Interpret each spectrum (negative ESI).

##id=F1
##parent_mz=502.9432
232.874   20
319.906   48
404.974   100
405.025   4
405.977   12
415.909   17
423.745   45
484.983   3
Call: Reads as inorganic or metal-containing ion. Estimated probability 0.65. CE 35.

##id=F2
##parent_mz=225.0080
79.957   17
80.965   42 HO3S-
87.045   5 C4H7O2-
96.960   22 HO4S-
101.024   20 C4H5O3-
115.040   8 C5H7O3-
124.007   9
125.035   4
128.035   3
143.035   13 C6H7O4-
152.895   3
152.917   13
164.986   5 C4H5O5S-
179.056   8
180.033   5
180.981   100 C4H5O6S-
197.068   4
206.867   6
206.997   4 C6H7O6S-
207.955   12
Call: Tentative composition C6H9O7S-. Estimated probability 0.65. CE 35.

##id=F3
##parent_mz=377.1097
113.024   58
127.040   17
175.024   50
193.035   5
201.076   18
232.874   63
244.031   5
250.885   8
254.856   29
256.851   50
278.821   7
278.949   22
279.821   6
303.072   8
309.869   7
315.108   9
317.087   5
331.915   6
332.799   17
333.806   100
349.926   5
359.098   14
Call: Tentative composition C15H21O11-. Some main peaks are unassigned, so the spectrum may be mixed. CE 35.

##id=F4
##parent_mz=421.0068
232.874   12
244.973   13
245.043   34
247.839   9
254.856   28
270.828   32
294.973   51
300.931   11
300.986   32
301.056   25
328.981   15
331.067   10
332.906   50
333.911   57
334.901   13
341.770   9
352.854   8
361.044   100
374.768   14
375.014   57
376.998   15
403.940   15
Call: Reads as inorganic or metal-containing ion. Estimated probability 0.65. CE 35.

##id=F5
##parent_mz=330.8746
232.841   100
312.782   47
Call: Reads as inorganic or metal-containing ion. Estimated probability 0.80. CE 35.

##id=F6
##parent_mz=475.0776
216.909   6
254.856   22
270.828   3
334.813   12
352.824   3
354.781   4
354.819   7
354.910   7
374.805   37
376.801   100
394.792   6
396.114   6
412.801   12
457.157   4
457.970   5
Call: Reads as inorganic or metal-containing ion. Estimated probability 0.65. CE 35.

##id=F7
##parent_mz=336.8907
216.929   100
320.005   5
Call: Reads as inorganic or metal-containing ion. Estimated probability 0.80. CE 35.

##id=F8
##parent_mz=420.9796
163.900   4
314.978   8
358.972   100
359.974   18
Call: Reads as inorganic or metal-containing ion. Estimated probability 0.65. CE 35.

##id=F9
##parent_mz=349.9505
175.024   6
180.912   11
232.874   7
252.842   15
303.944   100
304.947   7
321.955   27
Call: Reads as inorganic or metal-containing ion. Estimated probability 0.65. CE 35.

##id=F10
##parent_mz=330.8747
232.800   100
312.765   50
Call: Reads as inorganic or metal-containing ion. Estimated probability 0.65. CE 35.

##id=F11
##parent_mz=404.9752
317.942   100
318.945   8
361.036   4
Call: Reads as inorganic or metal-containing ion. Estimated probability 0.65. CE 35.

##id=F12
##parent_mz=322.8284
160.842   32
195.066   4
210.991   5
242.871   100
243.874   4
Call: Reads as inorganic or metal-containing ion. Estimated probability 0.80. CE 35.

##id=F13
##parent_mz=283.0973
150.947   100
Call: Tentative composition C17H15O4-. This scan alone may not settle the call. Some main peaks are unassigned, so the spectrum may be mixed. CE 35.

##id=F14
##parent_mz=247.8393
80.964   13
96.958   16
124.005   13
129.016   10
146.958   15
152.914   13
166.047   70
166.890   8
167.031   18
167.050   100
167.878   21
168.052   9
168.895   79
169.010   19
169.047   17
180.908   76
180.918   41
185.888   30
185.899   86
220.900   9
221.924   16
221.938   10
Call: Reads as inorganic or metal-containing ion. Estimated probability 0.65. CE 35.

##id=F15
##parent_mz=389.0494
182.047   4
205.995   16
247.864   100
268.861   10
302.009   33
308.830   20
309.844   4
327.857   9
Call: Reads as inorganic or metal-containing ion. Estimated probability 0.65. CE 35.

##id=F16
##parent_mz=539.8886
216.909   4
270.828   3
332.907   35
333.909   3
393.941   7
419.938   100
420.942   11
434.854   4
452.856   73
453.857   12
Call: Reads as inorganic or metal-containing ion. Estimated probability 0.65. CE 35.

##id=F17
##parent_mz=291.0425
182.028   8 C8H8NO2S-
204.010   100 C8H7NNaO2S-
205.013   6
Call: C11H12N2NaO4S-; most likely C11H14N2O4S as [M+Na-2H]-. No structure assigned. Class: Carboxylic acids and derivatives. Another ion of the same compound would help confirm this. Estimated probability 0.89. CE 35.

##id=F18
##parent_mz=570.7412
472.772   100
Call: Reads as inorganic or metal-containing ion. Estimated probability 0.80. CE 35.

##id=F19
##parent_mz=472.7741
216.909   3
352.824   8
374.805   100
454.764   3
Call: Reads as inorganic or metal-containing ion. Estimated probability 0.80. CE 35.

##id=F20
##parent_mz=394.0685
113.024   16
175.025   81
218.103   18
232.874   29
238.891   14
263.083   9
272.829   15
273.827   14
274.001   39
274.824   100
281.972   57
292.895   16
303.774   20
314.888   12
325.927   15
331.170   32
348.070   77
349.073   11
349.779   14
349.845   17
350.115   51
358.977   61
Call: Reads as inorganic or metal-containing ion. Estimated probability 0.80. CE 35.

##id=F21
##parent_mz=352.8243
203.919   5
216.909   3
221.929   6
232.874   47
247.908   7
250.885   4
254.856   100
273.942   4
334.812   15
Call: Reads as inorganic or metal-containing ion. Estimated probability 0.80. CE 35.

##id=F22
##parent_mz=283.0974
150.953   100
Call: Tentative composition C17H15O4-. This scan alone may not settle the call. Some main peaks are unassigned, so the spectrum may be mixed. CE 35.
